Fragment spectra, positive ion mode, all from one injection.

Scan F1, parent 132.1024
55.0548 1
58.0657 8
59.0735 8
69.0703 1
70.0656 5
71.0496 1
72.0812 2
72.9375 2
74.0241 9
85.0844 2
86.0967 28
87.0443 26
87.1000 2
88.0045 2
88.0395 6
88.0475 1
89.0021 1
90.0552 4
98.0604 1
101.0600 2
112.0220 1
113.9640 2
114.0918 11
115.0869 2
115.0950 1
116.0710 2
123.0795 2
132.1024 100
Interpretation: Likely formula C6H13NO2 ([M+H]+, ion C6H14NO2+). RT = 0.3 min.
Peak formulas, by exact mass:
- 132.1024 C6H14NO2+ (precursor)
- 116.0710 C5H10NO2+ (loss of CH4)
- 114.0918 C6H12NO+ (loss of H2O)
- 101.0600 C5H9O2+ (loss of CH5N)
- 98.0604 C5H8NO+ (loss of CH6O)
- 90.0552 C3H8NO2+ (loss of C3H6)
- 88.0395 C3H6NO2+ (loss of C3H8)
- 87.0443 C4H7O2+ (loss of C2H7N)
- 86.0967 C5H12N+ (loss of CH2O2)
- 74.0241 C2H4NO2+ (loss of C4H10)
- 72.0812 C4H10N+ (loss of C2H4O2)
- 70.0656 C4H8N+ (loss of C2H6O2)
- 69.0703 C5H9+ (loss of CH5NO2)
- 58.0657 C3H8N+ (loss of C3H6O2)

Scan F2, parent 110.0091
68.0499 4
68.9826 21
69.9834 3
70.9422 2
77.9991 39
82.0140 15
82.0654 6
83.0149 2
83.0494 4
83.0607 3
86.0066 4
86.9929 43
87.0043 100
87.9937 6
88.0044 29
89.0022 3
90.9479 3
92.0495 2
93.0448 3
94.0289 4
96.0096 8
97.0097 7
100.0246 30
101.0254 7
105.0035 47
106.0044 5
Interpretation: Probably not a sample metabolite as such: magnesium adduct ion, MgC3H4NO2+. RT = 0.3 min

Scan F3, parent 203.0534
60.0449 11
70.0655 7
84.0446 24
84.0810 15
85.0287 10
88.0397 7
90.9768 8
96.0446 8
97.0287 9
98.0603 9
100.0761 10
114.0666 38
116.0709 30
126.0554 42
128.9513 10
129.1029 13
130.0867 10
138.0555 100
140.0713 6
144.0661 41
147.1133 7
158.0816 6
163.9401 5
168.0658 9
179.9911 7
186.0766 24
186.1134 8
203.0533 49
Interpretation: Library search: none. No formula scored well. By mass alone: 138.0555 C7H8NO2+, 126.0554 C6H8NO2+, 98.0603 C5H8NO+, 97.0287 C5H5O2+, 96.0446 C5H6NO+, 85.0287 C4H5O2+, 84.0446 C4H6NO+, 60.0449 C2H6NO+. RT = 0.3 min

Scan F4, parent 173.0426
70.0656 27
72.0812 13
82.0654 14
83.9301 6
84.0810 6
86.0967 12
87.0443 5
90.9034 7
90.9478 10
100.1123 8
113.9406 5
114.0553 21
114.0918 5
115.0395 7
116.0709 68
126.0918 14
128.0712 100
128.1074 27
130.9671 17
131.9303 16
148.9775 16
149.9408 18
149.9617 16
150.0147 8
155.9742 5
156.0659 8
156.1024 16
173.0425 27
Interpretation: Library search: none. No formula scored well. By mass alone: 87.0443 C4H7O2+. RT = 0.3 min

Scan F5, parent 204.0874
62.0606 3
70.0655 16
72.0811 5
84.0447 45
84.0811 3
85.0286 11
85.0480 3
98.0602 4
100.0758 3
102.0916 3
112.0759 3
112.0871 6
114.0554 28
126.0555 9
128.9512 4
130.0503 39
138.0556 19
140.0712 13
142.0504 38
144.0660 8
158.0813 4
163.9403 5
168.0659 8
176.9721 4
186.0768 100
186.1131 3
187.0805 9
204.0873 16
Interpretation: Likely formula C8H13NO5 ([M+H]+, ion C8H14NO5+). Likely class: Carboxylic acids and derivatives. RT = 0.3 min.
Peak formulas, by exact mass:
- 204.0873 C8H14NO5+ (precursor)
- 186.0768 C8H12NO4+ (loss of H2O)
- 168.0659 C8H10NO3+ (loss of 2 H2O)
- 144.0660 C6H10NO3+ (loss of C2H4O2)
- 142.0504 C6H8NO3+ (loss of C2H6O2)
- 140.0712 C7H10NO2+ (loss of CH2O2 + H2O)
- 138.0556 C7H8NO2+ (loss of CH6O3)
- 130.0503 C5H8NO3+ (loss of C3H6O2)
- 126.0555 C6H8NO2+ (loss of C2H6O3)
- 114.0554 C5H8NO2+ (loss of C3H6O3)
- 98.0602 C5H8NO+
- 85.0286 C4H5O2+
- 84.0447 C4H6NO+
- 72.0811 C4H10N+
- 70.0655 C4H8N+

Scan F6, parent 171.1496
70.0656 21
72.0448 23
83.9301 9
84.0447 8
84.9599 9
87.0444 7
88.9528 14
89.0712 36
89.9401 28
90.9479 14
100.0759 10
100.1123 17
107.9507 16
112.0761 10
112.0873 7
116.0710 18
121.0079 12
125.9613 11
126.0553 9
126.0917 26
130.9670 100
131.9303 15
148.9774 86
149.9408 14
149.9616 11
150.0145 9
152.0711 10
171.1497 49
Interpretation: Best ion formula, uncertain: C9H19N2O+. Much of the strong signal is not assigned to this ion. RT = 0.3 min

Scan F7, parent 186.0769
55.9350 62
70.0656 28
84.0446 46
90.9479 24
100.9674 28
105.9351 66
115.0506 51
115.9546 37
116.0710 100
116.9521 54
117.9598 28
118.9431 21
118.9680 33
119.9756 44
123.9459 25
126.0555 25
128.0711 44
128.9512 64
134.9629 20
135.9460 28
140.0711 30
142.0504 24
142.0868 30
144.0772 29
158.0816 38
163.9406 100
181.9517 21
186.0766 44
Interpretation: Best ion formula, uncertain: C8H12NO4+. Much of the strong signal is not assigned to this ion. RT = 0.3 min

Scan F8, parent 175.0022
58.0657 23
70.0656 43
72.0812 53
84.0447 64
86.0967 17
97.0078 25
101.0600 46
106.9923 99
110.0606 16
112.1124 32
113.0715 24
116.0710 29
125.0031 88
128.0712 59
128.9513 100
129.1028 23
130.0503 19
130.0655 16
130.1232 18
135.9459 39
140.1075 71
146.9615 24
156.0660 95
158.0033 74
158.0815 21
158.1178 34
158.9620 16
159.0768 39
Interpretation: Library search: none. No formula scored well. RT = 0.3 min

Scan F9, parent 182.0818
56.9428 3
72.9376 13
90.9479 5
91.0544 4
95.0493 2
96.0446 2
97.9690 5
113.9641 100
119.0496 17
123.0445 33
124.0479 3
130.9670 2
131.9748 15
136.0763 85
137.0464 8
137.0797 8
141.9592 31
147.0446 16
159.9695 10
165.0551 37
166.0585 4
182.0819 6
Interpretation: Composition C9H12NO3+; not identified further. Likely class: Carboxylic acids and derivatives. RT = 0.3 min.
Peak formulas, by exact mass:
- 182.0819 C9H12NO3+ (precursor)
- 165.0551 C9H9O3+ (loss of NH3)
- 147.0446 C9H7O2+ (loss of H2O + NH3)
- 136.0763 C8H10NO+ (loss of CH2O2)
- 123.0445 C7H7O2+ (loss of C2H5NO)
- 119.0496 C8H7O+ (loss of CH5NO2)
- 91.0544 C7H7+ (loss of C2H5NO3)

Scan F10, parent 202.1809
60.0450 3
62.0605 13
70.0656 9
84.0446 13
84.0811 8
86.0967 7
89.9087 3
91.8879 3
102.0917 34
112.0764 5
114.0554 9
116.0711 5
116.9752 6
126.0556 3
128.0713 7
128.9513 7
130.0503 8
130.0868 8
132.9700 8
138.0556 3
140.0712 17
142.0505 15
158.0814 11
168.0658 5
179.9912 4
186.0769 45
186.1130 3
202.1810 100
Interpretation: Composition C11H24NO2+; not identified further. RT = 0.3 min

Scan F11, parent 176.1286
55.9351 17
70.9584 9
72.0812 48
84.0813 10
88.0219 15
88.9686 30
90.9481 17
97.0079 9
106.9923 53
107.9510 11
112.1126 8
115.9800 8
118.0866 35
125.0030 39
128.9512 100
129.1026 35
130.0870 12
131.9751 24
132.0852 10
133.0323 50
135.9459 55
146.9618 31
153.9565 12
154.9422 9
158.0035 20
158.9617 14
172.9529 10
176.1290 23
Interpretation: Likely formula C8H17NO3 ([M+H]+, ion C8H18NO3+). Much of the strong signal is not assigned to this ion. RT = 0.3 min

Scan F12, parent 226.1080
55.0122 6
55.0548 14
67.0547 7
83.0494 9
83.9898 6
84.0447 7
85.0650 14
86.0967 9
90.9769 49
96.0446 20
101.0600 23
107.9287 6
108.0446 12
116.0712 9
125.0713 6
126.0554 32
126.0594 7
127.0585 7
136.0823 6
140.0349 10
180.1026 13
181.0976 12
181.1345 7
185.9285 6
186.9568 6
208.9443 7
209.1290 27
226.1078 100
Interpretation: Best ion formula, uncertain: C11H16NO4+. RT = 0.3 min

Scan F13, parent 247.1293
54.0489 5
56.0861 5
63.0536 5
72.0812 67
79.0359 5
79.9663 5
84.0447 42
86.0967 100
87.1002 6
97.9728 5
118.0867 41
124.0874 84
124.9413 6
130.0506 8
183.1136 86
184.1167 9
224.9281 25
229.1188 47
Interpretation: Tentatively H-glu-val-oh, CC(C)C(NC(=O)C(N)CCC(=O)O)C(=O)O or a related isomer (C10H18N2O5, [M+H]+). Likely class: Carboxylic acids and derivatives. RT = 0.4 min.
Peak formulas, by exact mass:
- 229.1188 C10H17N2O4+ (loss of H2O)
- 183.1136 C9H15N2O2+ (loss of CH2O2 + H2O)
- 130.0506 C5H8NO3+
- 118.0867 C5H12NO2+
- 86.0967 C5H12N+
- 84.0447 C4H6NO+
- 72.0812 C4H10N+
Chance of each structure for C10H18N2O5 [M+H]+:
- 53% H-glu-val-oh, CC(C)C(NC(=O)C(N)CCC(=O)O)C(=O)O
- 8% gamma-glutamylvaline, CC(C)C(NC(=O)CCC(N)C(=O)O)C(=O)O
- 39% something else

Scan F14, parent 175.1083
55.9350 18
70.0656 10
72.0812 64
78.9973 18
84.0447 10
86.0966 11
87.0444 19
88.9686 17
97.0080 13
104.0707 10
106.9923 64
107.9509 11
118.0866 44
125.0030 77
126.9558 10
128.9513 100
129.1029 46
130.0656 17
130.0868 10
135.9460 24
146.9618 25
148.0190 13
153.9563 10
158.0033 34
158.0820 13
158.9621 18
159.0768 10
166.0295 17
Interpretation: Likely formula C7H14N2O3 ([M+H]+, ion C7H15N2O3+). Much of the strong signal is not assigned to this ion. RT = 0.4 min

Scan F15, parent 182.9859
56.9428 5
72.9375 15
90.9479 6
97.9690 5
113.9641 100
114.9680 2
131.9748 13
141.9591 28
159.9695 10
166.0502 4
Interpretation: Likely inorganic or metal-containing ion. RT = 0.4 min

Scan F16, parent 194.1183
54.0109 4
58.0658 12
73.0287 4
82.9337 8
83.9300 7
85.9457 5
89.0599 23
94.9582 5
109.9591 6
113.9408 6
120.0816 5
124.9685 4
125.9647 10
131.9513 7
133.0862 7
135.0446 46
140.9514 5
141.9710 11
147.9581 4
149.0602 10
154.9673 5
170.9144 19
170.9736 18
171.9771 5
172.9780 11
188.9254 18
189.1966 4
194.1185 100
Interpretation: Composition C11H16NO2+; not identified further. This scan alone may not settle the call. RT = 0.5 min

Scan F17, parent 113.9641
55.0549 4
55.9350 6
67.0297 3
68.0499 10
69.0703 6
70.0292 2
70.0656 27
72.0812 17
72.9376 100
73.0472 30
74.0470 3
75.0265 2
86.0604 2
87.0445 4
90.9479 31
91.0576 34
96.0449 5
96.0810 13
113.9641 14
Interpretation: Probably not a sample metabolite as such: iron adduct ion, FeC2H4NO+. RT = 0.5 min

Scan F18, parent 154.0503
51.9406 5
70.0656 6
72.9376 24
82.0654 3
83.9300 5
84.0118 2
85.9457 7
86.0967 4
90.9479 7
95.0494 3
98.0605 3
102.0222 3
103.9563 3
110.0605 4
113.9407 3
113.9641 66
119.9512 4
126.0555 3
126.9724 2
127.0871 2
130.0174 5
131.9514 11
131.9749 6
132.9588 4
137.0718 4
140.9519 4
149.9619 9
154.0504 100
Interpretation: Best ion formula, uncertain: C7H8NO3+. May be an in-source fragment. Much of the strong signal is not assigned to this ion. RT = 0.6 min

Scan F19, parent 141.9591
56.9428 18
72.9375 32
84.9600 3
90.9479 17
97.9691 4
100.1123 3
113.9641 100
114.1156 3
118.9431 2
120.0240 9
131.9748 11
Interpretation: Likely inorganic or metal-containing ion. RT = 0.6 min

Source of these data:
Mass spectrometer: Q Exactive
Study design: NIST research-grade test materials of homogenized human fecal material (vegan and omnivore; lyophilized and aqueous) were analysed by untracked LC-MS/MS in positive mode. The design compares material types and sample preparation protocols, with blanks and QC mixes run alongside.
Run type: blank
Method: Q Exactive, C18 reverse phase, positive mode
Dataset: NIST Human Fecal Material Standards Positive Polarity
